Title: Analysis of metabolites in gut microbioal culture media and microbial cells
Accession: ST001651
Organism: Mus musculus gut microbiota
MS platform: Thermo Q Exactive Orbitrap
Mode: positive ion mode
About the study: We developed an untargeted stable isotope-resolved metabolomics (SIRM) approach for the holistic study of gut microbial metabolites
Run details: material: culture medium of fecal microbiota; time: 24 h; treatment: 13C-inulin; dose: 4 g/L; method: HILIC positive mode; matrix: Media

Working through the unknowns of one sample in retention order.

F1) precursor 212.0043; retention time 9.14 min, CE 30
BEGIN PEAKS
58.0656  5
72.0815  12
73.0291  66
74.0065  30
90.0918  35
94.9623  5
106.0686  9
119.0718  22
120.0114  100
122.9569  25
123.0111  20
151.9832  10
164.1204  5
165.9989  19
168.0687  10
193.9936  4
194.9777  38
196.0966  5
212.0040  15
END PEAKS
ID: Best ion formula, uncertain: C5H10NO4S2+. The spectrum may be mixed.
Possible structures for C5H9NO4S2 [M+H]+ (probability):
2-amino-3-(carboxymethyldisulfanyl)propanoic acid, NC(CSSCC(=O)O)C(=O)O (0.51)
none of these (0.49)
Peaks:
58.0656 = C3H8N+ (loss of C2H2O4S2)
72.0815 = C4H10N+ (loss of CO4S2)
73.0291 = C3H5O2+ (loss of C2H5NO2S2)
74.0065 = C2H4NS+ (loss of C3H6O4S)
94.9623 = CH3OS2+ (loss of C4H7NO3)
120.0114 = C3H6NO2S+ (loss of C2H4O2S)
122.9569 = C2H3O2S2+ (loss of C3H7NO2)
123.0111 = C3H7O3S+ (loss of C2H3NOS)
151.9832 = C3H6NO2S2+ (loss of C2H4O2)
165.9989 = C4H8NO2S2+ (loss of CH2O2)
194.9777 = C5H7O4S2+ (loss of NH3)
212.0040 = precursor

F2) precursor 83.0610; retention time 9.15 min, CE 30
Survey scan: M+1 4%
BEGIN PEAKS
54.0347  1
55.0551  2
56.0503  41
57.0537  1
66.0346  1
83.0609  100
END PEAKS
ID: Likely formula C4H6N2 ([M+H]+, ion C4H7N2+).
Possible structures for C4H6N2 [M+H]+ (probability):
Fomepizole, Cc1cn[nH]c1 (0.29)
4-methylimidazole, Cc1cnc[nH]1 (0.08)
1-Methylimidazole, Cn1ccnc1 (0.08)
2-Methylimidazole, Cc1ncc[nH]1 (0.04)
none of these (0.51)
Peaks:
56.0503 = C3H6N+ (loss of HCN)
83.0609 = precursor

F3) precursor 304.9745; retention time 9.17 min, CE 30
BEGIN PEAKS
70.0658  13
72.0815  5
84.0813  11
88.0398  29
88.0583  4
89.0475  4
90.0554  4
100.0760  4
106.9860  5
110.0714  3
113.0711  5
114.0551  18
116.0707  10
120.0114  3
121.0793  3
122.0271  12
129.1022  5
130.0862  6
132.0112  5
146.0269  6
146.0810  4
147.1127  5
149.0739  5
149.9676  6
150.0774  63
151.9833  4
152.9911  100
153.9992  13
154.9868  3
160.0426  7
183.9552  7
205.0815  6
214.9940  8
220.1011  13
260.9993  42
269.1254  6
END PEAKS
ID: Possibly a dimer of the ion at 152.9911. By mass alone: 88.0398 C3H6NO2+, 84.0813 C5H10N+, 70.0658 C4H8N+. No formula scored well. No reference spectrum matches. The spectrum may be mixed.

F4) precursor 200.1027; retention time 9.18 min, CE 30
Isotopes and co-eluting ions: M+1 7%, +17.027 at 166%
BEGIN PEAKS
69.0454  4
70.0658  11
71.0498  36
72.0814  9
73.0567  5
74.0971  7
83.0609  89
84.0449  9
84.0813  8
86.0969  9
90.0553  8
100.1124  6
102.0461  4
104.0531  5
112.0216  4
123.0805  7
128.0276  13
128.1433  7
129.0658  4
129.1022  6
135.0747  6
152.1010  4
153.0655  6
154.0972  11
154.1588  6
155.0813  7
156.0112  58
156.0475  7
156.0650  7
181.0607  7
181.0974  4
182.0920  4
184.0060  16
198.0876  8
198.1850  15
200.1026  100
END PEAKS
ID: Likely formula C8H13N3O3 ([M+H]+, ion C8H14N3O3+). Likely class: Carboxylic acids and derivatives.
Peaks:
69.0454 = C3H5N2+ (loss of C5H9NO3)
70.0658 = C4H8N+ (loss of C4H6N2O3)
71.0498 = C4H7O+ (loss of C4H7N3O2)
72.0814 = C4H10N+ (loss of C4H4N2O3)
74.0971 = C4H12N+ (loss of C4H2N2O3)
83.0609 = C4H7N2+ (loss of C4H7NO3)
84.0449 = C4H6NO+ (loss of C4H8N2O2)
84.0813 = C5H10N+ (loss of C3H4N2O3)
86.0969 = C5H12N+ (loss of C3H2N2O3)
90.0553 = C3H8NO2+ (loss of C5H6N2O)
100.1124 = C6H14N+ (loss of C2N2O3)
129.0658 = C5H9N2O2+ (loss of C3H5NO)
129.1022 = C6H13N2O+ (loss of C2HNO2)
153.0655 = C7H9N2O2+ (loss of CH5NO)
154.0972 = C7H12N3O+ (loss of CH2O2)
155.0813 = C7H11N2O2+ (loss of CH3NO)
156.0650 = C7H10NO3+ (loss of CH4N2)
182.0920 = C8H12N3O2+ (loss of H2O)
200.1026 = precursor

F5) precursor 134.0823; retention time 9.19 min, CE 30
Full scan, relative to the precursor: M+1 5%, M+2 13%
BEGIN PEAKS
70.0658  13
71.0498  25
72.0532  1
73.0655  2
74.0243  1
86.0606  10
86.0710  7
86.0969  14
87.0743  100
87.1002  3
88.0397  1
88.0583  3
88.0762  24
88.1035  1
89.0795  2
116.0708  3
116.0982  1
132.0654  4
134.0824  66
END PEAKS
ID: Losses from the precursor: CH2O2 + H2O to 70.0658. By mass alone: 86.0969 C5H12N+, 86.0606 C4H8NO+, 71.0498 C4H7O+, 70.0658 C4H8N+. No formula scored well. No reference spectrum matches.

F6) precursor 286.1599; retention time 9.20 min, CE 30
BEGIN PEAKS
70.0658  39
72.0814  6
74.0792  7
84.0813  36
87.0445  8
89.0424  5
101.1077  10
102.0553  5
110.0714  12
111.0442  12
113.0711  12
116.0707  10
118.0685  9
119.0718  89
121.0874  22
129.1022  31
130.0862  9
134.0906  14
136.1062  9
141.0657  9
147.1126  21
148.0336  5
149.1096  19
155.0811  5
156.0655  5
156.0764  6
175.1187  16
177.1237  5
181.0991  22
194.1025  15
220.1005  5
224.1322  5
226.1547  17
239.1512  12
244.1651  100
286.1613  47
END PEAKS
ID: By mass alone: 156.0764 C6H10N3O2+, 147.1126 C6H15N2O2+, 141.0657 C6H9N2O2+, 130.0862 C6H12NO2+, 129.1022 C6H13N2O+, 116.0707 C5H10NO2+, 113.0711 C5H9N2O+, 111.0442 C6H7O2+, 110.0714 C5H8N3+, 102.0553 C4H8NO2+, 101.1077 C5H13N2+, 87.0445 C4H7O2+, 84.0813 C5H10N+, 72.0814 C4H10N+, 70.0658 C4H8N+. No formula scored well. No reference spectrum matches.

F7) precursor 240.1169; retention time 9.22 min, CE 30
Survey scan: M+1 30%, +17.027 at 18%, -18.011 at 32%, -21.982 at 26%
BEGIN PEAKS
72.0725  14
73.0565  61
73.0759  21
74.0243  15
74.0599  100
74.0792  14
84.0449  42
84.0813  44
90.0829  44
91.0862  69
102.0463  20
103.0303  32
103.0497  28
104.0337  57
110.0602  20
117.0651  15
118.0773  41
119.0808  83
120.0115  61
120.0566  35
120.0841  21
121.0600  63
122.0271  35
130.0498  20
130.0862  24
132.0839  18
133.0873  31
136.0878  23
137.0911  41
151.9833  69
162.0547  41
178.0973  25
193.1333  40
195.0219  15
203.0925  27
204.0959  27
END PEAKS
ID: Losses from the precursor: 2 H2O to 204.0959. By mass alone: 110.0602 C6H8NO+, 91.0862 C3H11N2O+, 84.0813 C5H10N+, 84.0449 C4H6NO+, 74.0599 C3H8NO+, 73.0759 C3H9N2+. No formula scored well. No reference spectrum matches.

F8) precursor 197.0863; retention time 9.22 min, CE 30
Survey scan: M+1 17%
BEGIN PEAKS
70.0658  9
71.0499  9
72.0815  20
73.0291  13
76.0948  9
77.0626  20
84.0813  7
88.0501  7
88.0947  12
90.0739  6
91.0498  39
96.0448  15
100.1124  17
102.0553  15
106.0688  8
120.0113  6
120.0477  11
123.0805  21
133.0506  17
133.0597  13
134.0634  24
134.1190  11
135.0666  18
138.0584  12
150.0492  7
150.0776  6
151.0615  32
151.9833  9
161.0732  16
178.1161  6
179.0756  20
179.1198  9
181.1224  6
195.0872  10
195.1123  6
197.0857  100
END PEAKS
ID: Losses from the precursor: H2O to 179.0756. By mass alone: 135.0666 C6H7N4+, 123.0805 C8H11O+, 84.0813 C5H10N+, 70.0658 C4H8N+. No formula scored well. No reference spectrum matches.

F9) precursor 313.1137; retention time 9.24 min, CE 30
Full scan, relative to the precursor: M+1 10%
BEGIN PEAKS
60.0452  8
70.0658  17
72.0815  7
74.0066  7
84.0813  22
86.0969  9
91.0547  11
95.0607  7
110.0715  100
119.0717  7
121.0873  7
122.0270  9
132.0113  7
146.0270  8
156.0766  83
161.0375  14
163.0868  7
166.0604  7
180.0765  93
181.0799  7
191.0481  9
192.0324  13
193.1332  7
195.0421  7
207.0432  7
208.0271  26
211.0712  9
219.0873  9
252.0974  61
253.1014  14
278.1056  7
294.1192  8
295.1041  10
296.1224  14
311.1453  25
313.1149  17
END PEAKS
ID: Best ion formula, uncertain: C12H17N4O6+.
Peaks:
60.0452 = C2H6NO+
70.0658 = C4H8N+
72.0815 = C4H10N+
84.0813 = C5H10N+
86.0969 = C5H12N+
91.0547 = C7H7+
95.0607 = C5H7N2+
110.0715 = C5H8N3+
156.0766 = C6H10N3O2+ (loss of C6H7NO4)
163.0868 = C9H11N2O+ (loss of C3H6N2O5)
166.0604 = C7H8N3O2+ (loss of C5H9NO4)
180.0765 = C8H10N3O2+ (loss of C4H7NO4)
193.1332 = C11H17N2O+ (loss of CN2O5)
211.0712 = C9H11N2O4+ (loss of C3H6N2O2)
252.0974 = C11H14N3O4+ (loss of CH3NO2)
295.1041 = C12H15N4O5+ (loss of H2O)
313.1149 = precursor

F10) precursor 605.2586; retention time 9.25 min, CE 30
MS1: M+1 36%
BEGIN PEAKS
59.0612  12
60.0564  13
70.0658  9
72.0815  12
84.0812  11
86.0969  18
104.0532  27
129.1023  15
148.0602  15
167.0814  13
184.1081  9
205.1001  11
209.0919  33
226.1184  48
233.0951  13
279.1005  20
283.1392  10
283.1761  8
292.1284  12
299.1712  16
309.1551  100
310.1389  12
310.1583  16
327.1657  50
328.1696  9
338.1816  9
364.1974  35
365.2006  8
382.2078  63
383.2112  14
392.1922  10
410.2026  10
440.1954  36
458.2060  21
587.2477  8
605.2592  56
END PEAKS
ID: By mass alone: 129.1023 C6H13N2O+, 86.0969 C5H12N+, 84.0812 C5H10N+, 72.0815 C4H10N+, 70.0658 C4H8N+. No formula scored well. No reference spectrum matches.

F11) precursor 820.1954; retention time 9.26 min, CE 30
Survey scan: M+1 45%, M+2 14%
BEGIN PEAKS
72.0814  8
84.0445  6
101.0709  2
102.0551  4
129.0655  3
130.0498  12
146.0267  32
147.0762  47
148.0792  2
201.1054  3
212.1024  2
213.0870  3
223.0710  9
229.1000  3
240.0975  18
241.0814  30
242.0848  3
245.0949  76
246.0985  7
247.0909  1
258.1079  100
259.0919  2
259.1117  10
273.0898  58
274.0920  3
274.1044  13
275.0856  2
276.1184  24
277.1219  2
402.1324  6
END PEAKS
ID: By mass alone: 147.0762 C5H11N2O3+, 130.0498 C5H8NO3+, 84.0445 C4H6NO+, 72.0814 C4H10N+. No formula scored well. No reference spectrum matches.

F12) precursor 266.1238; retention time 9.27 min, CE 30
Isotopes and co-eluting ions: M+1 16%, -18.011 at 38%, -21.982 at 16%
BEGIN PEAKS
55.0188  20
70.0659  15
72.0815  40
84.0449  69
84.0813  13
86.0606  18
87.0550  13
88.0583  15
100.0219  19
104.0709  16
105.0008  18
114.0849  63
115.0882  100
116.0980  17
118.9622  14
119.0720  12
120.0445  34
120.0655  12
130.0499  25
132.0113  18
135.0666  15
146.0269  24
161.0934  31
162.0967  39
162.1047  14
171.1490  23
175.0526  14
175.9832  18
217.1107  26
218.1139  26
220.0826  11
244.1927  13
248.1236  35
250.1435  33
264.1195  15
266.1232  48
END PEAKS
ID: Losses from the precursor: C2H6O to 220.0826, C6H10O4 to 120.0655, C6H10O5 to 104.0709, C6H12O6 to 86.0606. By mass alone: 135.0666 C6H7N4+, 130.0499 C5H8NO3+, 120.0655 C4H10NO3+, 104.0709 C4H10NO2+, 87.0550 C3H7N2O+, 86.0606 C4H8NO+, 84.0813 C5H10N+, 84.0449 C4H6NO+, 72.0815 C4H10N+. No formula scored well. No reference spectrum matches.

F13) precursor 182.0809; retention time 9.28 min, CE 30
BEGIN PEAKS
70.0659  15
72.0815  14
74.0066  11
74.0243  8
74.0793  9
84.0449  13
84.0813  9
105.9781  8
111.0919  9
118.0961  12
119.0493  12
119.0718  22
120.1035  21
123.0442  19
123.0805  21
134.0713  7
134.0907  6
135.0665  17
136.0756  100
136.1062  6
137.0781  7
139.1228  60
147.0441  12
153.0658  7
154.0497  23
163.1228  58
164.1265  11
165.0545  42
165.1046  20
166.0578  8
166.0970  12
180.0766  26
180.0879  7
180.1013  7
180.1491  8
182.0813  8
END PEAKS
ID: Likely formula C9H11NO3 ([M+H]+, ion C9H12NO3+). The spectrum may be mixed.

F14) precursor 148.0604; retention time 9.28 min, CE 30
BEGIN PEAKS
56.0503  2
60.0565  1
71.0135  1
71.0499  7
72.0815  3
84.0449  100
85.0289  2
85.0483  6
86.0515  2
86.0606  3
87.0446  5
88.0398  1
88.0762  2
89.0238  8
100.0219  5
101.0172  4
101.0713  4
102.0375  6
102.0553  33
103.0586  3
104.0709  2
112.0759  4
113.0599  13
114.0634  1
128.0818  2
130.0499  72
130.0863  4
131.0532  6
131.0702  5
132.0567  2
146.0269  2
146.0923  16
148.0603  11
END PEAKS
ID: [M+H]+ of C5H9NO4, probably glutamic acid, NC(CCC(=O)O)C(=O)O. Likely class: Carboxylic acids and derivatives. The spectrum may be mixed.
Possible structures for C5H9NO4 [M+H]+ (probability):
glutamic acid, NC(CCC(=O)O)C(=O)O (0.90)
none of these (0.10)
Peaks:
71.0499 = C4H7O+ (loss of CH3NO3)
84.0449 = C4H6NO+ (loss of CH2O2 + H2O)
87.0446 = C4H7O2+ (loss of CH3NO2)
89.0238 = C3H5O3+ (loss of C2H5NO)
102.0553 = C4H8NO2+ (loss of CH2O2)
130.0499 = C5H8NO3+ (loss of H2O)
148.0603 = precursor

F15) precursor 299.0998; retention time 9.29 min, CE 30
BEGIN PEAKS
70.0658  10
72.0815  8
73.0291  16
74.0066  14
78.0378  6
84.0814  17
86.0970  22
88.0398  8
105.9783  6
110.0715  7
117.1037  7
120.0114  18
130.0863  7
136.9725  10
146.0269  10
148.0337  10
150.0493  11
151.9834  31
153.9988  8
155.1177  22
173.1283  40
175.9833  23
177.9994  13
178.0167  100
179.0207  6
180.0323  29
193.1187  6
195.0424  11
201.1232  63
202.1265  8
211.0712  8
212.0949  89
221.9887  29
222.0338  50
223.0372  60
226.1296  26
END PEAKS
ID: Losses from the precursor: H3PO4 to 201.1232. By mass alone: 130.0863 C6H12NO2+, 110.0715 C5H8N3+, 88.0398 C3H6NO2+, 86.0970 C5H12N+, 84.0814 C5H10N+, 73.0291 C3H5O2+, 72.0815 C4H10N+, 70.0658 C4H8N+. No formula scored well. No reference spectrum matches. The spectrum may be mixed.

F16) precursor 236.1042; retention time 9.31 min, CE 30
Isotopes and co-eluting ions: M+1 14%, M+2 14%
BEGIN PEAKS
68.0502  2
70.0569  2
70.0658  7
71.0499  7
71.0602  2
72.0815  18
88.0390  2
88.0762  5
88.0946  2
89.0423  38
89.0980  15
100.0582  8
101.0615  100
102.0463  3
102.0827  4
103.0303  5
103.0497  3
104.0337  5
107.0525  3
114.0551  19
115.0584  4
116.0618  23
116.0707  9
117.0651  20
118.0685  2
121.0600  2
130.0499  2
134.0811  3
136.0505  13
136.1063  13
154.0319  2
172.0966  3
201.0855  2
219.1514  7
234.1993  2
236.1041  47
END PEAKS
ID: By mass alone: 116.0707 C5H10NO2+, 114.0551 C5H8NO2+, 88.0762 C4H10NO+, 72.0815 C4H10N+, 71.0499 C4H7O+, 70.0658 C4H8N+. No formula scored well. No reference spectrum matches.
